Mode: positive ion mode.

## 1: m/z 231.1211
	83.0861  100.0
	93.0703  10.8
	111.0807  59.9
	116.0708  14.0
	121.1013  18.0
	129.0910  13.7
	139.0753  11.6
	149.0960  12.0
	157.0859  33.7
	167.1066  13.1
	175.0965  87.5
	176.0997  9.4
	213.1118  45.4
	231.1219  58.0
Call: Likely formula C11H18O5 ([M+H]+, ion C11H19O5+). Estimated probability 0.80. RT = 2.3 min.
Assigned peaks: 83.0861 C6H11+; 93.0703 C7H9+; 111.0807 C7H11O+; 129.0910 C7H13O2+; 139.0753 C8H11O2+ (C3H8O3 lost); 157.0859 C8H13O3+ (C3H6O2 lost); 167.1066 C10H15O2+ (CH2O2 + H2O lost); 175.0965 C8H15O4+ (C3H4O lost); 213.1118 C11H17O4+ (H2O lost); 231.1219 C11H19O5+ precursor
Ranked candidates for C11H18O5 [M+H]+: 8-(oxiran-2-ylmethoxy)-8-oxooctanoic acid, O=C(O)CCCCCCC(=O)OCC1CO1: 0.23; none of these: 0.77

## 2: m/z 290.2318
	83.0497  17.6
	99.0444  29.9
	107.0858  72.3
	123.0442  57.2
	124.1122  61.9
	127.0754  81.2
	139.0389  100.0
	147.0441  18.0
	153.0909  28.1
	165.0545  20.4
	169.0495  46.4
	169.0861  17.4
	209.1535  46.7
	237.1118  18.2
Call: Likely formula C15H31NO4 ([M+H]+, ion C15H32NO4+). This scan alone may not settle the call. Estimated probability 0.71. RT = 2.2 min.
Assigned peaks: 83.0497 C5H7O+; 99.0444 C5H7O2+; 107.0858 C8H11+; 123.0442 C7H7O2+; 124.1122 C8H14N+; 127.0754 C7H11O2+; 209.1535 C13H21O2+ (C2H11NO2 lost)

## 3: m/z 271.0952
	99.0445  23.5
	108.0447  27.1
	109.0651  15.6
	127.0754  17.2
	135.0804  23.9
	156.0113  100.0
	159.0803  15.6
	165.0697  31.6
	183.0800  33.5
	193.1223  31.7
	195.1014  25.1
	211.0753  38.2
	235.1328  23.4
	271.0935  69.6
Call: Precursor loses C2H4O2 to 211.0753. Low-mass fragments fit 127.0754 C7H11O2+, 109.0651 C7H9O+, 108.0447 C6H6NO+, 99.0445 C5H7O2+. RT = 2.2 min

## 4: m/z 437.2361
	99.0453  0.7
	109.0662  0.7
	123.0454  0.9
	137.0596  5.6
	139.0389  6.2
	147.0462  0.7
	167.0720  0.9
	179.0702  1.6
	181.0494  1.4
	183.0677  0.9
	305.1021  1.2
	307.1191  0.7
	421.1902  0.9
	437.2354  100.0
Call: Best ion formula, uncertain: C18H38NaO10+. Another ion of the same compound would help confirm this. Estimated probability 0.52. RT = 2.2 min.
Assigned peaks: 137.0596 C8H9O2+; 139.0389 C7H7O3+; 179.0702 C10H11O3+; 181.0494 C9H9O4+; 437.2354 C18H38NaO10+ precursor

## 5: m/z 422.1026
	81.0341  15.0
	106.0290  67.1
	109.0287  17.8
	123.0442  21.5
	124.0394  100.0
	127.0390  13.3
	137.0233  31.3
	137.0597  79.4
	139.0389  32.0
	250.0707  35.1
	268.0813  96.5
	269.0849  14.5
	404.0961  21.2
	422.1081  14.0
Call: Low-mass fragments fit 139.0389 C7H7O3+, 127.0390 C6H7O3+, 124.0394 C6H6NO2+, 123.0442 C7H7O2+, 109.0287 C6H5O2+, 81.0341 C5H5O+. Tentative formulas, best first: C18H20N3O7S+ (score 0.14, explains 95%). RT = 2.2 min

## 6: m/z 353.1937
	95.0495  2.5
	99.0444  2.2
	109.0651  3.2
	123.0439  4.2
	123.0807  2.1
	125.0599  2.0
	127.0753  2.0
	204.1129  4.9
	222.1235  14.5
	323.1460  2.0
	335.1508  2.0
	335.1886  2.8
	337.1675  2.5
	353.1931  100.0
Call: Low-mass fragments fit 127.0753 C7H11O2+, 125.0599 C7H9O2+, 123.0439 C7H7O2+, 109.0651 C7H9O+, 99.0444 C5H7O2+, 95.0495 C6H7O+. RT = 2.3 min

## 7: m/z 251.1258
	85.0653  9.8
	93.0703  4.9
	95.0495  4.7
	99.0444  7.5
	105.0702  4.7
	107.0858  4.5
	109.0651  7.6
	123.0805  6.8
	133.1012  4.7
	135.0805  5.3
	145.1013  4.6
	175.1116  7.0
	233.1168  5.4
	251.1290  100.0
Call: Low-mass fragments fit 109.0651 C7H9O+, 107.0858 C8H11+, 99.0444 C5H7O2+, 95.0495 C6H7O+, 93.0703 C7H9+, 85.0653 C5H9O+. Tentative formulas, best first: C12H20NaO4+ (score 0.10, explains 95%). RT = 2.3 min

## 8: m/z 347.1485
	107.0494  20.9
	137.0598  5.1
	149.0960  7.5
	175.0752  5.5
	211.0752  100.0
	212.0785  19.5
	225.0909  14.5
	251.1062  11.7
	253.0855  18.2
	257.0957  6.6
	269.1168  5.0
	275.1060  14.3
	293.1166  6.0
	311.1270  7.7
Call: [M+H]+ of C19H22O6; a weak lead is Oc1ccc2cc1-c1cc(ccc1O)CC(O)C(O)CC(O)C(O)C2 or something close to it. Estimated probability 0.51. RT = 2.2 min.
Assigned peaks: 107.0494 C7H7O+; 137.0598 C8H9O2+; 175.0752 C11H11O2+; 211.0752 C14H11O2+; 225.0909 C15H13O2+; 251.1062 C17H15O2+ (C2H8O4 lost); 253.0855 C16H13O3+ (C3H10O3 lost); 257.0957 C19H13O+ (H10O5 lost); 269.1168 C17H17O3+ (C2H6O3 lost); 275.1060 C19H15O2+ (H8O4 lost); 293.1166 C19H17O3+ (3 H2O lost); 311.1270 C19H19O4+ (2 H2O lost)
Ranked candidates for C19H22O6 [M+H]+: Oc1ccc2cc1-c1cc(ccc1O)CC(O)C(O)CC(O)C(O)C2: 0.35; Oc1ccc2cc1-c1cc(ccc1O)CC(O)C(O)C(O)CC(O)C2: 0.10; none of these: 0.55

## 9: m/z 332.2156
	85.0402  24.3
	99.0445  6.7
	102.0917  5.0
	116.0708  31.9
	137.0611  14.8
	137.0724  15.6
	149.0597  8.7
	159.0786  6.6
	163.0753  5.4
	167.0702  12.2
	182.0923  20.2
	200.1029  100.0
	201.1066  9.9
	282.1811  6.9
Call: Low-mass fragments fit 116.0708 C5H10NO2+, 99.0445 C5H7O2+, 85.0402 C3H5N2O+. RT = 2.2 min

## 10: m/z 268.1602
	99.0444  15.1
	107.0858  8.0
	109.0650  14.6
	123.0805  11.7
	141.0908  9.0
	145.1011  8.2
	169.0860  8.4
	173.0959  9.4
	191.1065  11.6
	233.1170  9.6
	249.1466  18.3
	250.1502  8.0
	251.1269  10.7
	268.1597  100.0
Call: Unknown. RT = 2.2 min

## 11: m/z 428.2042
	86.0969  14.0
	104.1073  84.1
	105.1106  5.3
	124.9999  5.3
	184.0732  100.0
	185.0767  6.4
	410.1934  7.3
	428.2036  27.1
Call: Likely the lipid LPC 9:1;O2 (C17H34NO9P, [M+H]+). Estimated probability 0.78. RT = 2.3 min.
Assigned peaks: 86.0969 C5H12N+; 104.1073 C5H14NO+; 124.9999 C2H6O4P+; 184.0732 C5H15NO4P+; 410.1934 C17H33NO8P+ (H2O lost); 428.2036 C17H35NO9P+ precursor

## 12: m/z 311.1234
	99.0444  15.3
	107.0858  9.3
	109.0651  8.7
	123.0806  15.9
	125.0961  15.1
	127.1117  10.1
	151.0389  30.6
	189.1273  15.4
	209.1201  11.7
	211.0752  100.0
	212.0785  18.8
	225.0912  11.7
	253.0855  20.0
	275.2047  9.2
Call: Low-mass fragments fit 127.1117 C8H15O+, 109.0651 C7H9O+, 107.0858 C8H11+, 99.0444 C5H7O2+. Tentative formulas, best first: C14H19N2O6+ (score 0.10, explains 61%). RT = 2.2 min

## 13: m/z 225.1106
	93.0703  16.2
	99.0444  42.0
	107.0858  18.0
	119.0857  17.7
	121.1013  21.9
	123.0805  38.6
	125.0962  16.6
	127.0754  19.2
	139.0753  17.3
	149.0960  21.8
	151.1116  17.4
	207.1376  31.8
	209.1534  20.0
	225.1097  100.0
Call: Best ion formula, uncertain: C10H18NaO4+. This spectrum alone may not be enough to confirm it. Estimated probability 0.62. RT = 2.2 min.
Assigned peaks: 93.0703 C7H9+; 99.0444 C5H7O2+; 107.0858 C8H11+; 119.0857 C9H11+; 127.0754 C7H11O2+ (C3H7NaO2 lost); 139.0753 C8H11O2+ (C2H7NaO2 lost); 151.1116 C10H15O+ (H3NaO3 lost); 225.1097 C10H18NaO4+ precursor

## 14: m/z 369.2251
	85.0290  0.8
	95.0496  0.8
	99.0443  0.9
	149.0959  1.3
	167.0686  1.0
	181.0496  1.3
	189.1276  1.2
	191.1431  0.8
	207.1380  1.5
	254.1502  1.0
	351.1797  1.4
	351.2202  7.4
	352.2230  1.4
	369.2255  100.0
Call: Best ion formula, uncertain: C18H34NaO6+. This scan alone may not settle the call. RT = 2.2 min

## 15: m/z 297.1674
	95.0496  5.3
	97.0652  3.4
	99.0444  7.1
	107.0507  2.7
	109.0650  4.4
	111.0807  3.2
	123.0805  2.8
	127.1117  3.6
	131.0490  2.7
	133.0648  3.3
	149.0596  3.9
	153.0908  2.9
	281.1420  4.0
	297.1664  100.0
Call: Best ion formula, uncertain: C14H26NaO5+. This spectrum alone may not be enough to confirm it. Estimated probability 0.68. RT = 2.2 min.
Assigned peaks: 95.0496 C6H7O+; 97.0652 C6H9O+; 99.0444 C5H7O2+; 109.0650 C7H9O+; 111.0807 C7H11O+; 127.1117 C8H15O+; 131.0490 C9H7O+; 133.0648 C9H9O+; 149.0596 C9H9O2+; 297.1664 C14H26NaO5+ precursor

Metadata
Listed for the study as a whole: Homo sapiens, environmental samples
Instrument: Orbitrap (Q-Exactive)
Study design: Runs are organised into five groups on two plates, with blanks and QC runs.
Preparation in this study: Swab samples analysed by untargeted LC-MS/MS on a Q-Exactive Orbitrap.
Material: swab
